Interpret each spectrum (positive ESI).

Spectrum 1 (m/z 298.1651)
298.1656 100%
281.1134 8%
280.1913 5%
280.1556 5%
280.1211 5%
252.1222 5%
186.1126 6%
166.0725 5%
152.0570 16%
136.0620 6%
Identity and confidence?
Tentative composition C15H24NO5+. This spectrum alone may not be enough to confirm it. Elutes at 41 s.

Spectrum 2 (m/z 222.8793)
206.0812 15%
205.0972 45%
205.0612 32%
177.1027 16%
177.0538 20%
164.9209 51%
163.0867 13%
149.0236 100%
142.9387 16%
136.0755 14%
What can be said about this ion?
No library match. Formula: undetermined. Elutes at 46 s.

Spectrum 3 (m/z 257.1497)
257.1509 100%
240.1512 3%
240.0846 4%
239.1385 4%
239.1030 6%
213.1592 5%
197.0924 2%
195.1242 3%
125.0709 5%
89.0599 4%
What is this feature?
Tentative composition C12H21N2O4+. This spectrum alone may not be enough to confirm it. Elutes at 57 s.
Peaks:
  257.1509 C12H21N2O4+ (precursor)
  239.1385 C12H19N2O3+ (loss of H2O)
  213.1592 C11H21N2O2+ (loss of CO2)
  197.0924 C9H13N2O3+ (loss of C3H8O)
  125.0709 C6H9N2O+
  89.0599 C4H9O2+

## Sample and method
Source given for the study: Ocean Environmental Samples
MS platform: Q Exactive
Study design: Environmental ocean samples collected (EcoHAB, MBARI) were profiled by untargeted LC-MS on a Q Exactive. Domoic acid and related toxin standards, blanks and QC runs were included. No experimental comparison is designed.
Method: Q Exactive
Title: 220420 EcoHABMBARI0421 EnvMetabOrbi
